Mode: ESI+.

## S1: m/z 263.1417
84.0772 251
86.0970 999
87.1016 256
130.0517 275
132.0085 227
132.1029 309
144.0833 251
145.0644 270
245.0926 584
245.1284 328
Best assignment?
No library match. No formula scored well. Low-mass fragments fit 132.1029 C6H14NO2+, 86.0970 C5H12N+. It comes off at 1.6 min.

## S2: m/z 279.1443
84.0822 110
86.0981 149
114.0651 999 C4H8N3O+
120.0782 168
147.0925 345 C9H11N2+
163.1211 141
166.0880 194
260.0983 174
271.1607 118
279.1431 757 C13H19N4O3+ precursor
Identity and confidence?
Best ion formula, uncertain: C13H19N4O3+. A better scan would help confirm this. It comes off at 1.7 min.

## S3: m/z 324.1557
84.0820 287 C5H10N+
86.0968 309 C5H12N+
120.0794 287
131.0803 242 C5H11N2O2+
159.0764 494 C6H11N2O3+
166.0861 999 C9H12NO2+
220.1091 291 C11H14N3O2+
253.1213 334
322.1388 370
324.1525 616 C15H22N3O5+ precursor
What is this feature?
Best ion formula, uncertain: C15H22N3O5+. A better scan would help confirm this. It comes off at 1.7 min.
Chance of each structure for C15H21N3O5 [M+H]+: Ser-Ala-Phe, CC(NC(=O)C(N)CO)C(=O)NC(Cc1ccccc1)C(=O)O 0.20; Ala-Ser-Phe, CC(N)C(=O)NC(CO)C(=O)NC(Cc1ccccc1)C(=O)O 0.13; Gly-Thr-Phe, CC(O)C(NC(=O)CN)C(=O)NC(Cc1ccccc1)C(=O)O 0.03; other 0.64

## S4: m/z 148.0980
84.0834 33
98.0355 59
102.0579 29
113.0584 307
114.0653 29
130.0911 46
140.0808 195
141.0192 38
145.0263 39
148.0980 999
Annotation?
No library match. No formula scored well. It comes off at 1.6 min.

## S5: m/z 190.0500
90.0556 23
134.0636 49
144.0443 85 C9H6NO+ loss of CH2O2
144.8752 23
148.0411 27
162.0545 999 C9H8NO2+ loss of CO
163.0586 134
174.0701 24
175.1223 21
190.0489 188 C10H8NO3+ precursor
Best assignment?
Likely Kynurenic acid, O=C(O)c1cc(=O)c2ccccc2[nH]1 (C10H7NO3, [M+H]+). Class: Quinolines and derivatives. A better scan would help confirm this. It comes off at 1.8 min.
Chance of each structure for C10H7NO3 [M+H]+: Kynurenic acid, O=C(O)c1cc(=O)c2ccccc2[nH]1 0.74; 8-hydroxy-2-quinolinecarboxylic acid, O=C(O)c1ccc2cccc(O)c2n1 0.05; other 0.21

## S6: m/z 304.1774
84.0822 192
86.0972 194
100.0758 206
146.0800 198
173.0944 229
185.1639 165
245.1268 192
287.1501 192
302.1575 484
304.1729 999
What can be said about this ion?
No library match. No formula scored well. Neutral losses: NH3 to 287.1501. Low-mass fragments fit 86.0972 C5H12N+. It comes off at 1.6 min.

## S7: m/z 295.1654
84.0810 195 C5H10N+
86.0962 999 C5H12N+
120.0796 489 C8H10N+
129.1037 223
136.0611 829 C4H10NO4+
164.0942 370
166.0881 370
182.1260 364
277.0905 172
295.1656 735 C15H23N2O4+ precursor
Which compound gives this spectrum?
Likely H-Leu-Tyr-OH, CC(C)CC(N)C(=O)NC(Cc1ccc(O)cc1)C(=O)O or a close isomer (C15H22N2O4, [M+H]+). Class: Carboxylic acids and derivatives. A better scan would help confirm this. It comes off at 1.6 min.
Chance of each structure for C15H22N2O4 [M+H]+: H-Leu-Tyr-OH, CC(C)CC(N)C(=O)NC(Cc1ccc(O)cc1)C(=O)O 0.37; Ile-Tyr, CCC(C)C(N)C(=O)NC(Cc1ccc(O)cc1)C(=O)O 0.06; other 0.57

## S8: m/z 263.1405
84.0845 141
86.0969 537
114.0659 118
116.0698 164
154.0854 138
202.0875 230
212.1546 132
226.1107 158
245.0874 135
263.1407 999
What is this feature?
Best ion formula, uncertain: C11H23N2O3S+. A better scan would help confirm this. It comes off at 1.6 min.

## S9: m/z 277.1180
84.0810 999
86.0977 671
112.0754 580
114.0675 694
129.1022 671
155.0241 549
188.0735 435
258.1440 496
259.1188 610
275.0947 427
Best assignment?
Ion C14H17N2O4+, likely [M+H]+ of C14H16N2O4; structure open. It comes off at 1.7 min.

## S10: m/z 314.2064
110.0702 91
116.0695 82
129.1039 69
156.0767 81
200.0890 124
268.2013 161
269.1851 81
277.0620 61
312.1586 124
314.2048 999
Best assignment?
Best ion formula, uncertain: C15H28N3O4+. A better scan would help confirm this. It comes off at 1.6 min.

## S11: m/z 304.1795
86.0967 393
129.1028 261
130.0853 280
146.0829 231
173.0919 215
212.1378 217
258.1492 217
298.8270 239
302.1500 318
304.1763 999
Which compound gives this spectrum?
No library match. No formula scored well. Low-mass fragments fit 86.0967 C5H12N+. It comes off at 1.6 min.

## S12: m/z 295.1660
84.0809 340 C5H10N+
86.0967 999 C5H12N+
120.0810 410 C8H10N+
136.0623 600
164.0942 673
166.0891 351
182.1285 756
277.1161 360
293.1835 252
295.1676 955 C15H23N2O4+ precursor
Identity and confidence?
Ion C15H23N2O4+, likely [M+H]+ of C15H22N2O4; structure open. Class: Carboxylic acids and derivatives. A better scan would help confirm this. It comes off at 1.6 min.
Chance of each structure for C15H22N2O4 [M+H]+: H-Leu-Tyr-OH, CC(C)CC(N)C(=O)NC(Cc1ccc(O)cc1)C(=O)O 0.26; Ile-Tyr, CCC(C)C(N)C(=O)NC(Cc1ccc(O)cc1)C(=O)O 0.05; H-Tyr-Leu-OH, CC(C)CC(NC(=O)C(N)Cc1ccc(O)cc1)C(=O)O 0.03; other 0.66

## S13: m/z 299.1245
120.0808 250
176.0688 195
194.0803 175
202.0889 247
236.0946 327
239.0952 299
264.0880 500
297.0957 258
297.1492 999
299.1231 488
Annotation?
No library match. No formula scored well. Neutral losses: H2O + NH3 to 264.0880. Low-mass fragments fit 120.0808 C8H10N+. It comes off at 1.6 min.

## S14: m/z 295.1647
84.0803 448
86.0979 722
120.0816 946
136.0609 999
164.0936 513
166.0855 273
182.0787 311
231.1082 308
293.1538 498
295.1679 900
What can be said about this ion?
Ion formula C15H23N2O4+; adduct and structure open. A better scan would help confirm this. It comes off at 1.7 min.

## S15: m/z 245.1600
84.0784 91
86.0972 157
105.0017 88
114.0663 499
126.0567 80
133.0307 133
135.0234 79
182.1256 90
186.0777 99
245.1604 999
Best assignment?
Best ion formula, uncertain: C10H21N4O3+. A better scan would help confirm this. It comes off at 1.5 min.

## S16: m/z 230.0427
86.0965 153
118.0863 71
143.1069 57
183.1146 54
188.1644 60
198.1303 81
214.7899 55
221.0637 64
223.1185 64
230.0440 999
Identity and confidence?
Ion formula C10H9NNaO4+; adduct and structure open. Another ion of the same compound would help confirm this. It comes off at 1.8 min.

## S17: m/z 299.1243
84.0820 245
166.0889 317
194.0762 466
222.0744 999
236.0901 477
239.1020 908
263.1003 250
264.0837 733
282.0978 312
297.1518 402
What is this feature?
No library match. No formula scored well. Neutral losses: NH3 to 282.0978, C2H4O2 to 239.1020. Low-mass fragments fit 84.0820 C5H10N+. It comes off at 1.6 min.

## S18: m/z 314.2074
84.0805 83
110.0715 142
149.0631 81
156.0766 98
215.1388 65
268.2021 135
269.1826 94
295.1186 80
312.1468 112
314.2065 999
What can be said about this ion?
Best ion formula, uncertain: C15H28N3O4+. A better scan would help confirm this. It comes off at 1.6 min.

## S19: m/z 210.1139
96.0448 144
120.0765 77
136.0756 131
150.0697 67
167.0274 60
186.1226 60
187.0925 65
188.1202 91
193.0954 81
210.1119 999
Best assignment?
Best ion formula, uncertain: C11H16NO3+. A better scan would help confirm this. It comes off at 1.7 min.

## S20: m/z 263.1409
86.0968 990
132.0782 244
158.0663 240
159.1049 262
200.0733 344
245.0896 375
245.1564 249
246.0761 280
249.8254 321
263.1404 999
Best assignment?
Best ion formula, uncertain: C11H23N2O3S+. A better scan would help confirm this. It comes off at 1.6 min.

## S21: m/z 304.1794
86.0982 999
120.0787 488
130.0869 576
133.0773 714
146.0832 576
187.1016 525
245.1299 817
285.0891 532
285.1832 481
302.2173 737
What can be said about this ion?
Best ion formula, uncertain: C15H22N5O2+. A better scan would help confirm this. It comes off at 1.6 min.

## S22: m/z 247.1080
84.0813 253 C5H10N+
85.0289 214 C4H5O2+
130.0649 127 C9H8N+
156.0805 999 C11H10N+ loss of C2H5NO3
168.0837 139
174.0919 360 C11H12NO+ loss of C2H3NO2
188.0707 154 C11H10NO2+ loss of C2H5NO
202.0855 125 C12H12NO2+ loss of CH3NO
230.0888 198
247.1075 837 C13H15N2O3+ precursor
What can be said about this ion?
Ion C13H15N2O3+, likely [M+H]+ of C13H14N2O3; structure open. It comes off at 1.8 min.

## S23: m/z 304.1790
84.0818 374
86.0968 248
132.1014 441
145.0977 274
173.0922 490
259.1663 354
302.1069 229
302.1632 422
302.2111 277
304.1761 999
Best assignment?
Best ion formula, uncertain: C15H22N5O2+. A better scan would help confirm this. It comes off at 1.6 min.

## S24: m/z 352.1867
120.0801 354 C8H10N+
136.0796 420
143.1177 999 C7H15N2O+
156.0749 365
171.1142 638 C8H15N2O2+
182.0805 601 C9H12NO3+
186.0930 446
350.1586 689
350.1978 501
352.1850 730 C17H26N3O5+ precursor
Annotation?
Best ion formula, uncertain: C17H26N3O5+. It comes off at 1.7 min.
Chance of each structure for C17H25N3O5 [M+H]+: Gly-Leu-Tyr, CC(C)CC(NC(=O)CN)C(=O)NC(Cc1ccc(O)cc1)C(=O)O 0.29; Leu-Gly-Tyr, CC(C)CC(N)C(=O)NCC(=O)NC(Cc1ccc(O)cc1)C(=O)O 0.04; other 0.67

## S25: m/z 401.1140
116.0702 107 C5H10NO2+
120.0809 99 C8H10N+
142.0868 109 C7H12NO2+
159.0584 98 C6H11N2OS+
201.0641 82 C4H14N2O5P+
303.1362 999 C13H23N2O4S+ from *CC(C)(C)C(O)C(=O)NCCC(=O)NCCSC(C)=O
399.1642 104
399.2412 92
399.2602 83
401.1143 451 C13H26N2O8PS+ precursor
Best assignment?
Likely S-acetylphosphopantotheine, CC(=O)SCCNC(=O)CCNC(=O)C(O)C(C)(C)COP(=O)(O)O (C13H25N2O8PS, [M+H]+). It comes off at 1.7 min.
Chance of each structure for C13H25N2O8PS [M+H]+: S-acetylphosphopantotheine, CC(=O)SCCNC(=O)CCNC(=O)C(O)C(C)(C)COP(=O)(O)O 0.72; other 0.28

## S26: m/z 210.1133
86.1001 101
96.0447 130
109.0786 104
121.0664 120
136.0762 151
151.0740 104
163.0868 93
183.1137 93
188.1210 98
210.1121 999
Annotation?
Ion C11H16NO3+, likely [M+H]+ of C11H15NO3; structure open. It comes off at 1.7 min.

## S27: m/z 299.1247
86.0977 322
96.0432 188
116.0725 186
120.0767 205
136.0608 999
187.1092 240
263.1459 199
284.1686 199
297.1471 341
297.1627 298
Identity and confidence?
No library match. No formula scored well. Low-mass fragments fit 86.0977 C5H12N+. It comes off at 1.6 min.

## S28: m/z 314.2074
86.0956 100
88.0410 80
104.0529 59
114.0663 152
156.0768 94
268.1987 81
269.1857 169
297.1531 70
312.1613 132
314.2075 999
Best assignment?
Best ion formula, uncertain: C15H28N3O4+. A better scan would help confirm this. It comes off at 1.7 min.

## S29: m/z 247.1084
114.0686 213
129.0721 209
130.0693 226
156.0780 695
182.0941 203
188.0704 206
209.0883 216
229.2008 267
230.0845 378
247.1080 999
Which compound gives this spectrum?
Best ion formula, uncertain: C13H15N2O3+. It comes off at 1.7 min.

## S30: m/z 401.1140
114.0669 99
142.0880 89
159.0588 135 C6H11N2OS+
184.0983 86 C9H14NO3+
201.0712 68
261.1259 151
303.1365 999 C13H23N2O4S+ loss of H3PO4
304.1394 104
399.2343 80
401.1119 378 C13H26N2O8PS+ precursor
What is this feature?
Tentatively S-acetylphosphopantotheine, CC(=O)SCCNC(=O)CCNC(=O)C(O)C(C)(C)COP(=O)(O)O (C13H25N2O8PS, [M+H]+). Class: Carboxylic acids and derivatives. It comes off at 1.7 min.
Chance of each structure for C13H25N2O8PS [M+H]+: S-acetylphosphopantotheine, CC(=O)SCCNC(=O)CCNC(=O)C(O)C(C)(C)COP(=O)(O)O 0.60; CC(=O)SCCNC(=O)CCNC(=O)C(O)CC(C)(C)OP(=O)(O)O 0.03; other 0.37

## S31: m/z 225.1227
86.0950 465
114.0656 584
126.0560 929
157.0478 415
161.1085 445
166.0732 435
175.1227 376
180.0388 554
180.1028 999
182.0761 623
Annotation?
Best ion formula, uncertain: C11H17N2O3+. Some main peaks are unassigned, so the spectrum may be mixed. It comes off at 1.7 min.

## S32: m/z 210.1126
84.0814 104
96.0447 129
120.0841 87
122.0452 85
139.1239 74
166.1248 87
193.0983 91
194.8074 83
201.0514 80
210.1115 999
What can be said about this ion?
Ion C11H16NO3+, likely [M+H]+ of C11H15NO3; structure open. It comes off at 1.7 min.

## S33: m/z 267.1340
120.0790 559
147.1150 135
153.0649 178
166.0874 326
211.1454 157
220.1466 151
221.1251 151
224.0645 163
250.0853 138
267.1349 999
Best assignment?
Ion C13H19N2O4+, likely [M+H]+ of C13H18N2O4; structure open. It comes off at 1.6 min.

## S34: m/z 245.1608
84.0798 38 C5H10N+
86.0947 91
114.0668 574 C4H8N3O+
132.1021 102 C6H14NO2+
133.0307 134
147.1106 41
171.0288 42
182.1269 44
203.1374 82 C9H19N2O3+ loss of CH2N2
245.1602 999 C10H21N4O3+ precursor
Which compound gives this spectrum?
Best ion formula, uncertain: C10H21N4O3+. A better scan would help confirm this. It comes off at 1.6 min.

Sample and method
Sample origin: Mus musculus
Mass spectrometer: maXis
Study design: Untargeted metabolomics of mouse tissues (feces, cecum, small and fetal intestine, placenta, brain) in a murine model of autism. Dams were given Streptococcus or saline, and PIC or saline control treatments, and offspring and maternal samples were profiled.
Treatment: Streptococcus with PIC
Material: cecum
Study: CalTech murine model autism study
Keywords: mouse, autism, fecal, brain, placenta, intestine
